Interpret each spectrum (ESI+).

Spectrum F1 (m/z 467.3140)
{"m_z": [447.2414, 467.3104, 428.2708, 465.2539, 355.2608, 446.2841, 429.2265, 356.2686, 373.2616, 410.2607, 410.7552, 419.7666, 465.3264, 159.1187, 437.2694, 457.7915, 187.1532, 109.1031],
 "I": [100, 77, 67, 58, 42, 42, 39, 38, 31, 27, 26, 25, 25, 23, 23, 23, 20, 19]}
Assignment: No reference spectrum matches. No formula scored well. Retention time: 317 s.

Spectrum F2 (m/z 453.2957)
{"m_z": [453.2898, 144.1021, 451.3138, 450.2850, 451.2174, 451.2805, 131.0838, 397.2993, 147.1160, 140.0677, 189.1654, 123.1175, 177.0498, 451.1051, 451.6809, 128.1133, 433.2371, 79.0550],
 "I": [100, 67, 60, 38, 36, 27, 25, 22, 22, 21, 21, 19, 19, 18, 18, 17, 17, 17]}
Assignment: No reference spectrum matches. No formula scored well. Fragments with one fitting formula: 123.1175 C9H15+, 79.0550 C6H7+. Retention time: 267 s.

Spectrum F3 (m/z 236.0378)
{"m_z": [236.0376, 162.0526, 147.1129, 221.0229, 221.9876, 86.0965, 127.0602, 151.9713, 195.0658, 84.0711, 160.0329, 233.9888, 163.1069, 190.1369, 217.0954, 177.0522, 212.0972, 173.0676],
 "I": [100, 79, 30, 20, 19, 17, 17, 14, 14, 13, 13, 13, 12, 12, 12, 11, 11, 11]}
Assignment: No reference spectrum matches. No formula scored well. Retention time: 142 s.

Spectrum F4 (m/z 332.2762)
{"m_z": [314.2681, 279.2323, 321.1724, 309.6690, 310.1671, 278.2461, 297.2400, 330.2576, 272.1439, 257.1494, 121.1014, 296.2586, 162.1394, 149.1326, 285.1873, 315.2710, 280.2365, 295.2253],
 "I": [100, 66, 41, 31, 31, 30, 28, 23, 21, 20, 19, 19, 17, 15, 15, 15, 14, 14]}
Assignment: Ion formula probably C18H38NO4+. This scan alone may not settle the call. Some main peaks are unassigned, so the spectrum may be mixed. Retention time: 316 s.

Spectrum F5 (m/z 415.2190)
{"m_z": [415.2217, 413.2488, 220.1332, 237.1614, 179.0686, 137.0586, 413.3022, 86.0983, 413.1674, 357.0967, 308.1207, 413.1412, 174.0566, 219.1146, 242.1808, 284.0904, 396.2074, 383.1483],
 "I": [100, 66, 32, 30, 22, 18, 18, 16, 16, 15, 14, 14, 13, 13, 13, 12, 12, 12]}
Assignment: Ion formula probably C23H31N2O5+. This scan alone may not settle the call. Retention time: 210 s.

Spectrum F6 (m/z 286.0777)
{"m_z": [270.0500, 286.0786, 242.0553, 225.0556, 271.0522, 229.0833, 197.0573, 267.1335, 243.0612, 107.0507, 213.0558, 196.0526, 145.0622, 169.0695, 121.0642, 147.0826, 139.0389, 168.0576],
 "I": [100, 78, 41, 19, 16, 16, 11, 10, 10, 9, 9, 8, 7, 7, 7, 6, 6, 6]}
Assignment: Ion formula probably C16H13O5+. What was isolated is the M+1 isotope of that ion. Estimated probability 0.65. Retention time: 240 s.

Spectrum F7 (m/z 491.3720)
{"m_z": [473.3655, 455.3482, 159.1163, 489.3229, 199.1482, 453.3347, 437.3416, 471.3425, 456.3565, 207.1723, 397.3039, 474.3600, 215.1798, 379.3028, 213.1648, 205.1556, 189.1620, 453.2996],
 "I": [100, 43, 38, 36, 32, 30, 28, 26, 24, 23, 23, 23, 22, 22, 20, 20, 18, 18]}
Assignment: Ion formula probably C30H51O5+. Retention time: 313 s.

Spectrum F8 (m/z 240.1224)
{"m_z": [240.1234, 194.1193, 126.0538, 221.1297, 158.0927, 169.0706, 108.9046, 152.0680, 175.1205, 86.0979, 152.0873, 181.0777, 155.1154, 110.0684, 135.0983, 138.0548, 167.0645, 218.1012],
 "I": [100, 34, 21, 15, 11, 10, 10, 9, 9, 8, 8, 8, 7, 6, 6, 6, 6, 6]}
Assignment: Ion formula probably C12H18NO4+. Retention time: 157 s.

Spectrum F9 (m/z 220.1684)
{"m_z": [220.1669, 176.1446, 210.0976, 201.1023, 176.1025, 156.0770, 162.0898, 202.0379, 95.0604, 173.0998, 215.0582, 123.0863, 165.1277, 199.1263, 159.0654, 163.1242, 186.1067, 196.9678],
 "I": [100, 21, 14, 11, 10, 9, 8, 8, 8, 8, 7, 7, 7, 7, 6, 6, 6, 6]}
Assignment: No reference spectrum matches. No formula scored well. Fragments with one fitting formula: 165.1277 C11H17O+. Retention time: 196 s.

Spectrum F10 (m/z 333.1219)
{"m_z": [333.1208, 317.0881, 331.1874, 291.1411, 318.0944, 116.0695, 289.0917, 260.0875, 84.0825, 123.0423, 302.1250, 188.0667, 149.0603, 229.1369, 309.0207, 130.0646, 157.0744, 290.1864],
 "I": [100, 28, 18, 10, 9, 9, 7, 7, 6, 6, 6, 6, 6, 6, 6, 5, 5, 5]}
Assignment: Ion formula probably C20H17N2O3+. Retention time: 180 s.

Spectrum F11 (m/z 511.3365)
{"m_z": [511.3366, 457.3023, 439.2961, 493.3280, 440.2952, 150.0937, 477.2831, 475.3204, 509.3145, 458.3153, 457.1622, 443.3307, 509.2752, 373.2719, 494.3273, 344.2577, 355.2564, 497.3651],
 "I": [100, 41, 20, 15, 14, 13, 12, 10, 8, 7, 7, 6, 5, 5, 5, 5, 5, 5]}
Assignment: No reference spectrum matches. Tentative formulas, best first: C27H47N2O7+, score 0.57. The first would be C27H46N2O7 as [M+H]+. Under C27H47N2O7+: main product ions: 493.3280 C27H45N2O6+, 457.3023 C27H41N2O4+, 443.3307 C25H47O6+, 440.2952 C24H42NO6+, 439.2961 C27H39N2O3+, 373.2719 C24H37O3+, 355.2564 C19H35N2O4+, 344.2577 C22H34NO2+. Neutral losses: H2O to 493.3280, 3 H2O to 457.3023. Retention time: 314 s.

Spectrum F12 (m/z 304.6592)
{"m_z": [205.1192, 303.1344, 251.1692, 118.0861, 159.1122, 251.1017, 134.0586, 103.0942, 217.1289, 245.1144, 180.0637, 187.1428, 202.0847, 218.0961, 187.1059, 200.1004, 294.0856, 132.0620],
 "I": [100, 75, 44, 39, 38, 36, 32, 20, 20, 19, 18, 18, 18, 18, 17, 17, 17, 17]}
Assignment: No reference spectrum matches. No formula scored well. Retention time: 107 s.

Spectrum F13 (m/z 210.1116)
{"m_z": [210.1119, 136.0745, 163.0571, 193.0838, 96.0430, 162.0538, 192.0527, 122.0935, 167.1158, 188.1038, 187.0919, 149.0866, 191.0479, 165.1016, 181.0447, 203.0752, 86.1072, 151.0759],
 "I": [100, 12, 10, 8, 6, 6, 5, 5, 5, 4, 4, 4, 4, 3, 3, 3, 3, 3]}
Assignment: Likely formula C11H15NO3 ([M+H]+, ion C11H16NO3+). Retention time: 136 s.

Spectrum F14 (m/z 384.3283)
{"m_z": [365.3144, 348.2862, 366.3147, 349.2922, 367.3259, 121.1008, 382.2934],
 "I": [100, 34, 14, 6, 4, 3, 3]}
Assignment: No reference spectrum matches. No formula scored well. Retention time: 321 s.

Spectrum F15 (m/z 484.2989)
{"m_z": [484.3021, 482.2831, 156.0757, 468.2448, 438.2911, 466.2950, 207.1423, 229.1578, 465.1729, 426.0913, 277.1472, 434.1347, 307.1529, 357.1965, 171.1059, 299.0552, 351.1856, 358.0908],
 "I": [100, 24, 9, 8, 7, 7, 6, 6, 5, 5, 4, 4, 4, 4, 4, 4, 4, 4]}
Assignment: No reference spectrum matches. No formula scored well. Neutral losses: CH2O2 to 438.2911. Retention time: 227 s.

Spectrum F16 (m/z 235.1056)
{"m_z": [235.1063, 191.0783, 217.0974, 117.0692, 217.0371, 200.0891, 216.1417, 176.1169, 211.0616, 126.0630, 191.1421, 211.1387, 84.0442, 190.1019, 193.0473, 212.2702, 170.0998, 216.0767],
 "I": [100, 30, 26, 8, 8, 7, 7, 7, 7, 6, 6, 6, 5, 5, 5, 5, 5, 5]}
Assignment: Ion formula probably C12H15N2O3+. This scan alone may not settle the call. Retention time: 185 s.

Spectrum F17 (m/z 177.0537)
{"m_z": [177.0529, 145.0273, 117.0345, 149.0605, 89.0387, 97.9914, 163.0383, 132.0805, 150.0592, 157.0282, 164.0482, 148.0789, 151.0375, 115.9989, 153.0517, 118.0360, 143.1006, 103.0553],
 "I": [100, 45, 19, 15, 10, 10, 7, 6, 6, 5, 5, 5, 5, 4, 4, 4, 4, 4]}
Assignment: Likely formula C10H8O3 ([M+H]+, ion C10H9O3+). Estimated probability 0.89. Retention time: 182 s.
Peak formulas, by exact mass: 89.0387 C7H5+ (loss of C3H4O3) | 145.0273 C9H5O2+ (loss of CH4O) | 149.0605 C9H9O2+ (loss of CO) | 151.0375 C8H7O3+ (loss of C2H2) | 163.0383 C9H7O3+ (loss of CH2) | 177.0529 C10H9O3+ (precursor)

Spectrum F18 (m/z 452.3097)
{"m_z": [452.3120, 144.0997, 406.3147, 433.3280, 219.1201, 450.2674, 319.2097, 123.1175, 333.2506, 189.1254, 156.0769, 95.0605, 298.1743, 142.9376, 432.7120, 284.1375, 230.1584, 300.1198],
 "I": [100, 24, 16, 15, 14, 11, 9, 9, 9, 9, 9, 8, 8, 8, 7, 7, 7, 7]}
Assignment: Ion formula probably C24H42N3O5+. This scan alone may not settle the call. Estimated probability 0.71. Retention time: 281 s.
Peak formulas, by exact mass: 95.0605 C5H7N2+ | 123.1175 C9H15+ | 144.0997 C7H14NO2+ | 156.0769 C6H10N3O2+ | 189.1254 C13H17O+ | 298.1743 C14H24N3O4+ | 333.2506 C20H33N2O2+ | 452.3120 C24H42N3O5+ (precursor)

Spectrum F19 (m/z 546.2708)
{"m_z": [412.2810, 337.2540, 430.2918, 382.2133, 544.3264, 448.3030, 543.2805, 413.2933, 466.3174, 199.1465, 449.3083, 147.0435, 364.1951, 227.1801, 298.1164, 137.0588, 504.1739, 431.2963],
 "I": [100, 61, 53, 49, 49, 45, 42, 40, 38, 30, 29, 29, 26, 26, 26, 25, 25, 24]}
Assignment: Ion formula probably C26H44NO9S+. Estimated probability 0.58. Retention time: 272 s.
Peak formulas, by exact mass: 137.0588 C8H9O2+ | 147.0435 C9H7O2+ | 199.1465 C15H19+ | 448.3030 C26H42NO5+ (loss of H2O4S) | 466.3174 C26H44NO6+ (loss of SO3)
Possible structures for C26H43NO9S [M+H]+ (probability): CC(CCC(=O)NCC(=O)O)C1CCC2C3C(OS(=O)(=O)O)CC4CC(O)CCC4(C)C3CC(O)C12C (20%) | CC(CCC(=O)NCC(=O)O)C1CCC2C3C(O)CC4CC(OS(=O)(=O)O)CCC4(C)C3CC(O)C12C (7%) | Cholane glycine derivative, CC(CCC(=O)NCC(=O)O)C1CCC2C3C(O)CC4CC(O)CCC4(C)C3CC(OS(=O)(=O)O)C12C (3%) | none of these (70%)

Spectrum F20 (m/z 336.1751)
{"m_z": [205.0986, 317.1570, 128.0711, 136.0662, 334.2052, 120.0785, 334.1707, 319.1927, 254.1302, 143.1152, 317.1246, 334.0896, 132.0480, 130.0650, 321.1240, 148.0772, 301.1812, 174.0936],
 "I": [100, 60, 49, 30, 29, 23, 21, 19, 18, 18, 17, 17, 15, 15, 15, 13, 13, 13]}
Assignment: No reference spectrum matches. No formula scored well. Fragments with one fitting formula: 130.0650 C9H8N+, 128.0711 C6H10NO2+. Retention time: 187 s.

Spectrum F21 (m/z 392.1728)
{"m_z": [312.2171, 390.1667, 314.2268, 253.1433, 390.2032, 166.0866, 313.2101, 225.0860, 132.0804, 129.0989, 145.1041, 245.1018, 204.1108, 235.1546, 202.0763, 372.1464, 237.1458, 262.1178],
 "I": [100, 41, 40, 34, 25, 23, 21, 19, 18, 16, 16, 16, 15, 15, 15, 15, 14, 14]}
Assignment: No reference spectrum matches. No formula scored well. Neutral losses: SO3 to 312.2171. Fragments with one fitting formula: 132.0804 C9H10N+. Retention time: 148 s.

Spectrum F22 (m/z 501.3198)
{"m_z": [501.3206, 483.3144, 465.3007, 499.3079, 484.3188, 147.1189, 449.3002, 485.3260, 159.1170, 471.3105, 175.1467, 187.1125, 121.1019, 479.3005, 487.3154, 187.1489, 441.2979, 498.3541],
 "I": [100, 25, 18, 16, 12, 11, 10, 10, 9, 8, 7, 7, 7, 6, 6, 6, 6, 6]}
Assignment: Ion formula probably C30H45O6+. Retention time: 311 s.

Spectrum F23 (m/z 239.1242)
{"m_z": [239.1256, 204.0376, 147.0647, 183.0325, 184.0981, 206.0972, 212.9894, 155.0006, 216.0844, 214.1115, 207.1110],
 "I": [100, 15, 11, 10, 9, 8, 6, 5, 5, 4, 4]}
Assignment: Ion formula C11H20NaO4+; adduct and structure open. Another ion of the same compound would help confirm this. Retention time: 308 s.

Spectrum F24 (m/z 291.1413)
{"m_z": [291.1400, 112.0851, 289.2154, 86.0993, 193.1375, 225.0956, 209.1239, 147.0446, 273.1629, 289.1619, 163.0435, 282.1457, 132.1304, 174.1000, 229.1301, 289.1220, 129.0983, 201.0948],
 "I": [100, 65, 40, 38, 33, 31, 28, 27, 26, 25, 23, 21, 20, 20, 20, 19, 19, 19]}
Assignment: Ion formula C12H20N4NaO3+; adduct and structure open. Another ion of the same compound would help confirm this. Retention time: 150 s.

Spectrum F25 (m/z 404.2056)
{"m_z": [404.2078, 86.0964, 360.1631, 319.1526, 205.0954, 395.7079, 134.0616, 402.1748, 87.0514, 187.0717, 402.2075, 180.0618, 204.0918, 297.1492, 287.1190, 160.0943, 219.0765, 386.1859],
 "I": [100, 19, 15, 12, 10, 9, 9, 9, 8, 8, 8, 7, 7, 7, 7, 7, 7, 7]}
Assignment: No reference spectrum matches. No formula scored well. Fragments with one fitting formula: 86.0964 C5H12N+. Commonly read as 86.0964 (leucine or isoleucine immonium), though other structures fit. Retention time: 118 s.

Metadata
Sample origin: Mus musculus
Instrument: maXis
Run details: time: 2 months; extract: ethanol-water (9:1); material: feces; strain: C57Bl/6; method: reverse phase C18, ESI positive, maXis Impact HD; treatment: normal chow diet; antibiotics: none
Data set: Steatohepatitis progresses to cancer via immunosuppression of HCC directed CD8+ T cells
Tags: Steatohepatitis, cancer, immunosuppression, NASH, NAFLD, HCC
